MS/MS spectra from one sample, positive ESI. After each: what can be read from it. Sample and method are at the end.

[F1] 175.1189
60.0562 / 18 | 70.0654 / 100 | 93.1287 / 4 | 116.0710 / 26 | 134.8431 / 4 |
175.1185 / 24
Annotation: Fragments with one fitting formula: 116.0710 C5H10NO2+, 70.0654 C4H8N+. No confident formula. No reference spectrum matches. RT = 19.0 min

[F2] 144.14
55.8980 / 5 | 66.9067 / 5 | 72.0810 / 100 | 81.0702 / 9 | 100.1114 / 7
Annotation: Fragments with one fitting formula: 72.0810 C4H10N+. No confident formula. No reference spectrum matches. RT = 19.0 min

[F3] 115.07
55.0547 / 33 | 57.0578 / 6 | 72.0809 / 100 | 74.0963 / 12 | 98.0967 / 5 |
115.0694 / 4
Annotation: No confident formula. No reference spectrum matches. RT = 19.0 min

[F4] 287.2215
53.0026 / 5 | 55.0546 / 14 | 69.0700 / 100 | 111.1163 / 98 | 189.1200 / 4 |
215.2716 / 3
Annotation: Fragments with one fitting formula: 69.0700 C5H9+, 55.0546 C4H7+. No confident formula. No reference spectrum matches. RT = 19.0 min

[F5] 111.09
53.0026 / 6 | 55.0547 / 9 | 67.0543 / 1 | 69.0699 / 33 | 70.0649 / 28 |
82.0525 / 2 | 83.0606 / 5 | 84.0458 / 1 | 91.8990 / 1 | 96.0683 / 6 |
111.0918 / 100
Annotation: Fragments with one fitting formula: 83.0606 C4H7N2+, 70.0649 C4H8N+, 69.0699 C5H9+. No confident formula. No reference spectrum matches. RT = 19.0 min

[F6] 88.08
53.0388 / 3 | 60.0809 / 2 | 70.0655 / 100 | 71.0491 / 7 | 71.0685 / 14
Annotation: No confident formula. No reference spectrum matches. RT = 19.0 min

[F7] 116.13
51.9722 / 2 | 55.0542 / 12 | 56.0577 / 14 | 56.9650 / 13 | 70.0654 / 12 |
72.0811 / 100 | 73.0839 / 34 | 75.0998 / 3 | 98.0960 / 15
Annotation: Fragments with one fitting formula: 72.0811 C4H10N+. No confident formula. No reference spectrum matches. RT = 19.1 min

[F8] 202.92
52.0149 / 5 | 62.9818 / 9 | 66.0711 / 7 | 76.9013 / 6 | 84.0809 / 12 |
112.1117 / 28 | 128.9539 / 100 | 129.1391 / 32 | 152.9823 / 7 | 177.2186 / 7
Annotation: No confident formula. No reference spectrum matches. RT = 19.1 min

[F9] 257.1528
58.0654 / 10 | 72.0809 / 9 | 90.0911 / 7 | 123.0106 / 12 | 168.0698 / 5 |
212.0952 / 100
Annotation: Fragments with one fitting formula: 90.0911 C4H12NO+, 72.0809 C4H10N+, 58.0654 C3H8N+. No confident formula. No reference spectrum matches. RT = 19.1 min

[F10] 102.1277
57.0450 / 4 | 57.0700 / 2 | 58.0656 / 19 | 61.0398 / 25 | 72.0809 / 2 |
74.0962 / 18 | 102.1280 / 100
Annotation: Fragments with one fitting formula: 74.0962 C4H12N+, 72.0809 C4H10N+, 58.0656 C3H8N+, 57.0700 C4H9+. No confident formula. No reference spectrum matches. RT = 19.1 min

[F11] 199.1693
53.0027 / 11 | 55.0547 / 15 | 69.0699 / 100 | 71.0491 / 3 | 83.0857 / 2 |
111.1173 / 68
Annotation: Fragments with one fitting formula: 111.1173 C8H15+, 69.0699 C5H9+, 55.0547 C4H7+. No confident formula. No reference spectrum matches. RT = 19.1 min

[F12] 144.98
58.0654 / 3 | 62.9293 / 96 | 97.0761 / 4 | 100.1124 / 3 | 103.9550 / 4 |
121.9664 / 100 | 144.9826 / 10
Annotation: Likely inorganic or metal-containing ion. RT = 19.1 min

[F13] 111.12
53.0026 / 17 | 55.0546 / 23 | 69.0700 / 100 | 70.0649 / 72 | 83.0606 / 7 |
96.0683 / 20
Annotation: No confident formula. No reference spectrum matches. RT = 19.1 min

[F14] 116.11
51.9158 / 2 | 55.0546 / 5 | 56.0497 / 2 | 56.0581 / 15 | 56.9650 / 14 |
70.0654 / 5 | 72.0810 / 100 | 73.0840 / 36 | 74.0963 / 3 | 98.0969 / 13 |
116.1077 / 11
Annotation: No confident formula. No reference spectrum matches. RT = 19.1 min

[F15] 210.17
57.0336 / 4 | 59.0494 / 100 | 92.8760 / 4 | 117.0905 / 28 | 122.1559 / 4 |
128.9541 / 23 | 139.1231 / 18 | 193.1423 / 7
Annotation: Fragments with one fitting formula: 139.1231 C8H15N2+. No confident formula. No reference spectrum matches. RT = 19.2 min

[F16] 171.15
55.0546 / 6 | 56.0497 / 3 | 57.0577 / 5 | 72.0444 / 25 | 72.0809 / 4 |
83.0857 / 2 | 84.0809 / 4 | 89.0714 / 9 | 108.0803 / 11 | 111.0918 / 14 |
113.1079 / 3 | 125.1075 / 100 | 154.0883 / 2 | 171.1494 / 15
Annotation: Fragments with one fitting formula: 125.1075 C7H13N2+, 111.0918 C6H11N2+, 72.0444 C3H6NO+, 55.0546 C4H7+. No confident formula. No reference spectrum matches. RT = 19.2 min

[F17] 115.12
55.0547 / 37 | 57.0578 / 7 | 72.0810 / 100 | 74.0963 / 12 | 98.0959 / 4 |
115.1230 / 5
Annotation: No confident formula. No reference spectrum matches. RT = 19.2 min

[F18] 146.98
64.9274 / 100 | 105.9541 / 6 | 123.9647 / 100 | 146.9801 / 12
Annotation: Likely inorganic or metal-containing ion. RT = 19.2 min

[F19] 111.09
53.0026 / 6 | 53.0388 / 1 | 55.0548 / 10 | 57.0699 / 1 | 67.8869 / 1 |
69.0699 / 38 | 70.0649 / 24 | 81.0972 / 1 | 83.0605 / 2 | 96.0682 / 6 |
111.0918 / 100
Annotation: Fragments with one fitting formula: 83.0605 C4H7N2+, 70.0649 C4H8N+, 69.0699 C5H9+. No confident formula. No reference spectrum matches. RT = 19.3 min

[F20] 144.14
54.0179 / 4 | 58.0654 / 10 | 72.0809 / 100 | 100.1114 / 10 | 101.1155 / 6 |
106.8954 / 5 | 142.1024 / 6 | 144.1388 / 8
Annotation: Fragments with one fitting formula: 72.0809 C4H10N+, 58.0654 C3H8N+. No confident formula. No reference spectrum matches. RT = 19.3 min

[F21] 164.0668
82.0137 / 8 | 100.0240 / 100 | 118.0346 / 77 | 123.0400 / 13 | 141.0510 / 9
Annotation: Reads as magnesium adduct ion (MgC6H10N3O+). RT = 19.3 min

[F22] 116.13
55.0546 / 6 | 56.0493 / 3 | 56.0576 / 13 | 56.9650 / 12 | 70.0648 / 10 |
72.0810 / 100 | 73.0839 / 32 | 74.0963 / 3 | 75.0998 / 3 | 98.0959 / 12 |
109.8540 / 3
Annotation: Fragments with one fitting formula: 72.0810 C4H10N+. No confident formula. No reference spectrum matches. RT = 19.3 min

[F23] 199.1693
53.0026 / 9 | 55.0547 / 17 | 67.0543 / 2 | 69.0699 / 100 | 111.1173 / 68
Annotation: Fragments with one fitting formula: 111.1173 C8H15+, 69.0699 C5H9+, 55.0547 C4H7+. No confident formula. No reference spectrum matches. RT = 19.4 min

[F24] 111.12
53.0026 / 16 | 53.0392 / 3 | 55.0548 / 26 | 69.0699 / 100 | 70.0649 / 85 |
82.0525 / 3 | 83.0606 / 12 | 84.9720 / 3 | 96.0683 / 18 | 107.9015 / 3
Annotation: No confident formula. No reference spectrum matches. RT = 19.4 min

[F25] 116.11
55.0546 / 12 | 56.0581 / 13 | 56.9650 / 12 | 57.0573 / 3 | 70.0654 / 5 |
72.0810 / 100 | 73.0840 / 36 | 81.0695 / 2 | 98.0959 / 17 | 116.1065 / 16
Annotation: No confident formula. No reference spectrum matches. RT = 19.4 min

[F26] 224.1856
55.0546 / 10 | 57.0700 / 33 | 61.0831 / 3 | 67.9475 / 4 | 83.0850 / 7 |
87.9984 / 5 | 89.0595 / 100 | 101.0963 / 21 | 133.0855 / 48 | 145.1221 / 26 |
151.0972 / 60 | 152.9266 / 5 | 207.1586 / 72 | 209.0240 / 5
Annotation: No confident formula. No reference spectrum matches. RT = 19.4 min

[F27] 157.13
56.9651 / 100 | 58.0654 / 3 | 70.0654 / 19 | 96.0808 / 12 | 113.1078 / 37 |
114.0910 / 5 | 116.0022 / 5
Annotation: No confident formula. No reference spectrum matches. RT = 19.4 min

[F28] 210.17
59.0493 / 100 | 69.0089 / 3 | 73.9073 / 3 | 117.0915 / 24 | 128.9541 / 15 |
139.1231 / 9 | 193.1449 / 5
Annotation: Fragments with one fitting formula: 139.1231 C8H15N2+. No confident formula. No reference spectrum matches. RT = 19.4 min

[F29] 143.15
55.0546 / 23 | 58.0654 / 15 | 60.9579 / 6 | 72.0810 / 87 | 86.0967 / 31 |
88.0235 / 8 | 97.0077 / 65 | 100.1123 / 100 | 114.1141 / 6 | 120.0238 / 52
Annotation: Possibly a dimer of the ion at 72.0810. No confident formula. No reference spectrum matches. RT = 19.4 min

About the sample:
Species: Homo sapiens
Instrument: Q Exactive
Study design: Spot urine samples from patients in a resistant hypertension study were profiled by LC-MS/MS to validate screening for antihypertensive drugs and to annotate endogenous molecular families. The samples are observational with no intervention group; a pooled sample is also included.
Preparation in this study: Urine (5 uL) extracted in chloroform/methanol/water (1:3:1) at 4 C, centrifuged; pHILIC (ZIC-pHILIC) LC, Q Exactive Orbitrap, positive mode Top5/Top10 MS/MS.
Extract: chloroform/methanol/water (1:3:1)
Method: pHILIC, Q Exactive, positive mode MS/MS
Smoking: ExSmoker
Material: urine
Clinical group: resistant hypertension patients
Dataset: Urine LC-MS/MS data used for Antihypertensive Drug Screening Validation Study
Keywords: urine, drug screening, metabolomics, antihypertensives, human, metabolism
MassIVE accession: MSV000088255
